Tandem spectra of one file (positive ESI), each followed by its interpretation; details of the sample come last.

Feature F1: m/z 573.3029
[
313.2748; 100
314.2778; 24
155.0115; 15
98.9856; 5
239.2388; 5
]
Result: Probably LPI 16:0, C25H49O12P, as [M+H]+. (p = 0.90). Eluted at 6.4 min.

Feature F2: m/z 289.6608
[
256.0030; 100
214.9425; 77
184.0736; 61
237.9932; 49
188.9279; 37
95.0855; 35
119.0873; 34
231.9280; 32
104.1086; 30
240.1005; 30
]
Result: No formula scored well. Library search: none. Eluted at 7.5 min.

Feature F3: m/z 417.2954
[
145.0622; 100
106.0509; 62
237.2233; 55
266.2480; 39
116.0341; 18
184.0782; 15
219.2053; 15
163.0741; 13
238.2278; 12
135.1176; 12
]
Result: C21H41N2O6+; most likely C21H40N2O6 as [M+H]+. No structure assigned. (p = 0.86). Eluted at 6.6 min.
Ranked candidates for C21H40N2O6 [M+H]+: 0.17 CCCCCCCCCCCCCC(O)CC(=O)NCC(=O)NC(CO)C(=O)O (in silico) | 0.05 CC(C)CCCCCCCCCCC(O)CC(=O)NCC(=O)NC(CO)C(=O)O (in silico) | 0.78 not listed

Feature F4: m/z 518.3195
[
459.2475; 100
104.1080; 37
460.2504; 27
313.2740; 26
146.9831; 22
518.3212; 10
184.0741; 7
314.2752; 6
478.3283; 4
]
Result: Precursor loses C3H9N to 459.2475. Composition C24H50NNaO7P+; not identified further. Eluted at 7.1 min.

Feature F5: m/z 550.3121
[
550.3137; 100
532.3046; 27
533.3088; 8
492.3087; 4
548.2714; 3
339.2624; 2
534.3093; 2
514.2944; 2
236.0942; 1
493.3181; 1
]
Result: Precursor loses H2O to 532.3046. Assigned ions: 532.3046 C31H43NNaO5+, 492.3087 C29H43NNaO4+, 236.0942 C12H14NO4+. C31H45NNaO6+; most likely C31H45NO6 as [M+Na]+. No structure assigned. (p = 0.72). Eluted at 6.4 min.
Ranked candidates for C31H45NO6 [M+Na]+: 0.14 CC(CCC(=O)Nc1ccc(O)c(C(=O)O)c1)C1CCC2C3CCC4CC(O)CCC4(C)C3CC(O)C12C (in silico) | 0.86 not listed

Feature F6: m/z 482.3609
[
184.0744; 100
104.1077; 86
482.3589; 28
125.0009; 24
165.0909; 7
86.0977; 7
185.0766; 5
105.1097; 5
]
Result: Assigned ions: 184.0744 C5H15NO4P+, 165.0909 C10H13O2+, 125.0009 C2H6O4P+, 104.1077 C5H14NO+, 86.0977 C5H12N+. Probably LPC O-16:0, C24H52NO6P, as [M+H]+. (p = 0.90). Eluted at 7.4 min.

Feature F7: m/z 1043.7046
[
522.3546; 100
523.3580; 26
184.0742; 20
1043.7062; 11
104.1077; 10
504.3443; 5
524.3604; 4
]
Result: Composition C52H105N2O14P2+; not identified further. Much of the strong signal is not assigned to this ion. Eluted at 7.5 min.

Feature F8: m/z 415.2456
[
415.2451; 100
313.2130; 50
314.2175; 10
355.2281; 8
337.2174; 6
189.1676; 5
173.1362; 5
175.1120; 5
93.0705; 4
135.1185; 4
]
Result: Precursor loses C2H4O2 to 355.2281. Ion formula probably C23H36NaO5+. This scan alone may not settle the call. Eluted at 7.3 min.

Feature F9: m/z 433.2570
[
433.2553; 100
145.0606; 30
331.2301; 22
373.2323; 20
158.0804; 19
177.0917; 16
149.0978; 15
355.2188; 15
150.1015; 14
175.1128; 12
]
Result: Ion formula probably C23H38NaO6+. This scan alone may not settle the call. Eluted at 7.1 min.

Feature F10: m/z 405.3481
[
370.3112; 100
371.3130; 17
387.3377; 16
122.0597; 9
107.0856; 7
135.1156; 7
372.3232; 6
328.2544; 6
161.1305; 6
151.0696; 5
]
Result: Precursor loses H2O to 387.3377, H2O + NH3 to 370.3112. Main product ions: 387.3377 C25H43N2O+, 370.3112 C25H40NO+. Ion formula probably C25H45N2O2+. (p = 0.80). Eluted at 6.9 min.

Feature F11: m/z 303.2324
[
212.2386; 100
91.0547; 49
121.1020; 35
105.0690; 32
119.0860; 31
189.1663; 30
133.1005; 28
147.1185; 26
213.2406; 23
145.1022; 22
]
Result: Ion formula probably C20H31O2+. Possibly formed in the source. Eluted at 7.2 min.

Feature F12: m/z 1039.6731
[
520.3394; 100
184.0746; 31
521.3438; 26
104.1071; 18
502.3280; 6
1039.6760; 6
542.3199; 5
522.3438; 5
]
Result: Assigned ions: 184.0746 C5H15NO4P+, 104.1071 C5H14NO+. Ion formula probably C52H101N2O14P2+. Much of the strong signal is not assigned to this ion. Eluted at 6.6 min.

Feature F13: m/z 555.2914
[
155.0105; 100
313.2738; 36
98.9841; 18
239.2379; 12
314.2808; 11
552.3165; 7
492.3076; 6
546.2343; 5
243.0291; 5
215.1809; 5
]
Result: Assigned ions: 313.2738 C19H37O3+, 155.0105 C3H8O5P+, 98.9841 H4O4P+. Probably LPI 16:0, C25H49O12P, as [M+H-H2O]+. (p = 0.71). Eluted at 6.4 min.

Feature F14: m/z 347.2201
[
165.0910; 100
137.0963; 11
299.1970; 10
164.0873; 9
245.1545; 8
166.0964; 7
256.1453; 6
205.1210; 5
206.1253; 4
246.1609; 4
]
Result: C21H31O4+; most likely C21H30O4 as [M+H]+. No structure assigned. This scan alone may not settle the call. (p = 0.72). Eluted at 6.8 min.
Ranked candidates for C21H30O4 [M+H]+: 0.13 CCOC(=O)C(C)=CCCC1(C)CCc2c(C)c(O)c(C)c(C)c2O1 | 0.11 7'-carboxy-alpha-tocotrienol, CC(=CCCC1(C)CCc2c(C)c(O)c(C)c(C)c2O1)CCC(=O)O | 0.76 not listed

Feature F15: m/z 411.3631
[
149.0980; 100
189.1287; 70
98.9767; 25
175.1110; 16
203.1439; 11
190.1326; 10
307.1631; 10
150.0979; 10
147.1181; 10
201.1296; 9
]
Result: Ion formula probably C29H47O+. (p = 0.66). Eluted at 6.9 min.
Ranked candidates for C29H46O [M+H]+: 0.15 Stigmasta-4,6-dien-3-one, CCC(CCC(C)C1CCC2C3C=CC4=CC(=O)CCC4(C)C3CCC12C)C(C)C | 0.04 CC(C)CCCC(C)C1CCC2C3CCC4=CC(=O)C5(CC5)CC4(C)C3CCC12C | 0.04 C=C1C(=O)CC2CCC3(C)C4CCC5(C)C(C(C)CCCC(C)C)CCC5C4CC123 | 0.03 CC=C(CCC(C)C1CCC2C3C(=O)C=C4CCCCC4(C)C3CCC12C)C(C)C (in silico) | 0.74 not listed

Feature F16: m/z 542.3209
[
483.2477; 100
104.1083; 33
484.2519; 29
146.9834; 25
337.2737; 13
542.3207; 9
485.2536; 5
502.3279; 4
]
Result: Precursor loses C3H9N to 483.2477. Fragments: 146.9834 C2H5NaO4P+, 104.1083 C5H14NO+. Composition C26H50NNaO7P+; not identified further. Eluted at 6.6 min.

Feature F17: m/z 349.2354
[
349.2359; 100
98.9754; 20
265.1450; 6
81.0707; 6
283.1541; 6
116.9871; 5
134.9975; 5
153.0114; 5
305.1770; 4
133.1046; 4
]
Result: Composition C19H34NaO4+; not identified further. This ion alone may not settle the call. Eluted at 7.0 min.

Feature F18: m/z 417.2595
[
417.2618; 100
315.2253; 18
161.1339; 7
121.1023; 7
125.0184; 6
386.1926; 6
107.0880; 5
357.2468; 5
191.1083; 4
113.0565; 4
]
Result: Ion formula probably C23H38NaO5+. This scan alone may not settle the call. Eluted at 7.0 min.

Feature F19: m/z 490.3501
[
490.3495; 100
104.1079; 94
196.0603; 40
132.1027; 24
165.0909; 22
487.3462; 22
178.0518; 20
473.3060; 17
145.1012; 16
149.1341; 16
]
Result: Fragments with one fitting formula: 149.1341 C11H17+, 104.1079 C5H14NO+. Commonly read as 104.1079 (choline), though other structures fit. Candidate ion formulas, none certain: C29H48NO5+ (score 0.11, explains 73%). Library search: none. Eluted at 6.7 min.

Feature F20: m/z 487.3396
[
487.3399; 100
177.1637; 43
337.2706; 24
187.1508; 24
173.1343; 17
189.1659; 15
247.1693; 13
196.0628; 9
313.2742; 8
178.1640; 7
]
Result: Fragments with one fitting formula: 173.1343 C13H17+. No formula scored well. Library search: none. Eluted at 7.3 min.

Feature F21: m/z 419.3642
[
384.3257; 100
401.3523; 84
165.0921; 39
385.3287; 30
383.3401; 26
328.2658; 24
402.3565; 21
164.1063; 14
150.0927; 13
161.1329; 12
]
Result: Ion formula probably C26H47N2O2+. (p = 0.79). Eluted at 7.1 min.

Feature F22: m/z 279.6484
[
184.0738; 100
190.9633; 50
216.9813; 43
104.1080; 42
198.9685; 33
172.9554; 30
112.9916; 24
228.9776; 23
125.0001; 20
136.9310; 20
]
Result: No formula scored well. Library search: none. Eluted at 6.6 min.

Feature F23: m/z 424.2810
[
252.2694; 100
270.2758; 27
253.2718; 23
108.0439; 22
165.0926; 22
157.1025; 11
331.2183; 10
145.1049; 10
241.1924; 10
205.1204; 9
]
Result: Ion formula probably C20H43NO6P+. This scan alone may not settle the call. (p = 0.79). Eluted at 6.5 min.

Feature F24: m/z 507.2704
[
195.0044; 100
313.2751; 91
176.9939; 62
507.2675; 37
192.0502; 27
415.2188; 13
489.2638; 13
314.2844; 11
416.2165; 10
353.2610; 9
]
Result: Precursor loses H2O to 489.2638. Probably LPG 16:0, C22H45O9P, as [M+Na]+. (p = 0.80). Eluted at 7.1 min.

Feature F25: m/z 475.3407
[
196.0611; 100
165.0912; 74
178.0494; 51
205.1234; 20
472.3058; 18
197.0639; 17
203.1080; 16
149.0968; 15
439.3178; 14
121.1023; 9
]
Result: Ion formula probably C29H47O5+. This scan alone may not settle the call. Much of the strong signal is not assigned to this ion. Eluted at 7.2 min.

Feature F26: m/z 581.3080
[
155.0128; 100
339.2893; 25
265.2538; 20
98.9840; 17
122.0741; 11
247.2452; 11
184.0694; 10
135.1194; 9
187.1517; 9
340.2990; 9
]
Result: A weak lead: LPI 18:1, C27H51O12P, [M+H-H2O]+. (p = 0.56). Eluted at 6.8 min.

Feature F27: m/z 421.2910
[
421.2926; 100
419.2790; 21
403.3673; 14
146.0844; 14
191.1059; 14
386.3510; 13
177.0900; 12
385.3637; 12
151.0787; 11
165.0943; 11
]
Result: No formula scored well. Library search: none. Eluted at 7.1 min.

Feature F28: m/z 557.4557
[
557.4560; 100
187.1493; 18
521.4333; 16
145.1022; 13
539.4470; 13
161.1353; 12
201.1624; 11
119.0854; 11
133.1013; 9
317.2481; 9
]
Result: Precursor loses H2O to 539.4470. Ion formula probably C36H61O4+. (p = 0.84). Eluted at 7.2 min.
Ranked candidates for C36H60O4 [M+H]+: 0.08 CCC=CCC=CCC=CCC=CCC=CCCCCCC(=O)OC(CCCCCCCCCCC)CC(=O)O | 0.05 CCC=CCC=CCC=CCC=CCC=CCCCC(=O)OC(CCCCCCCCCCCCC)CC(=O)O | 0.87 not listed

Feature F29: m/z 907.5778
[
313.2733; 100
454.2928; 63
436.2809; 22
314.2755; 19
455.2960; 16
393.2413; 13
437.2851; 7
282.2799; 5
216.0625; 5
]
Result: Composition C42H89N2O14P2+; not identified further. Eluted at 7.0 min.

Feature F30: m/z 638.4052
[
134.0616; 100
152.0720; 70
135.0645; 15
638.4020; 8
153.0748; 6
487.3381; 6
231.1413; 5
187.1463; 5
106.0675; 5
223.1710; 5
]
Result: Tentatively CNc1ccccc1C(=O)OC1CC2(C)C(O)CC3(C)C(C(=O)CC4C5(C)CCC(O)C(C)(CO)C5CCC43C)C2CC1(C)C=O or a related isomer (C38H55NO7, [M+H]+). Class: Prenol lipids. (p = 0.52). Eluted at 6.6 min.
Ranked candidates for C38H55NO7 [M+H]+: 0.26 CNc1ccccc1C(=O)OC1CC2(C)C(O)CC3(C)C(C(=O)CC4C5(C)CCC(O)C(C)(CO)C5CCC43C)C2CC1(C)C=O | 0.18 CNc1ccccc1C(=O)OC1CC2(C)C(O)CC3(C)C4(C)CCC5C(C)(CO)C(O)CCC5(C)C4CC4OC43C2CC1(C)C=O | 0.56 not listed

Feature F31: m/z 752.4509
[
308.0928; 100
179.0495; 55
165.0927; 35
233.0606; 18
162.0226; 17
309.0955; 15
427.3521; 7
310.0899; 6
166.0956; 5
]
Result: C39H66N3O9S+; most likely C39H65N3O9S as [M+H]+. No structure assigned. (p = 0.82). Eluted at 7.3 min.

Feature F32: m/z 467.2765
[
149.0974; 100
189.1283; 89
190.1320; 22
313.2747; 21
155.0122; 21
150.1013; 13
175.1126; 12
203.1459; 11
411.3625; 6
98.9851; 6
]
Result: A weak lead: LPG 16:0, C22H45O9P, [M+H-H2O]+. This ion alone may not settle the call. (p = 0.52). Eluted at 7.1 min.

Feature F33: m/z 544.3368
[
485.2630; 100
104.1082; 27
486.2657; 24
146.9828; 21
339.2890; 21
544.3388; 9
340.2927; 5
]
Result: Composition C26H52NNaO7P+; not identified further. Eluted at 7.4 min.

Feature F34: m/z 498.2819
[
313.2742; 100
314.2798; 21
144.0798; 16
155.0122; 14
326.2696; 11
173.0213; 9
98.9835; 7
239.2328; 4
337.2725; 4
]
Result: Main product ions: 326.2696 C19H36NO3+, 313.2742 C19H37O3+, 155.0122 C3H8O5P+. Probably LPS 16:0, C22H44NO9P, as [M+H]+. (p = 0.73). Eluted at 6.7 min.

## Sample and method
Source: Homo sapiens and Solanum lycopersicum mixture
Acquired on: maXis
Run details: material: mixture of human serum (NIST SRM 1950), human fecal extracts and tomato seedling extract; extract: 70/30 methanol/water, SPE Oasis HLB; serum percent: 0
Title: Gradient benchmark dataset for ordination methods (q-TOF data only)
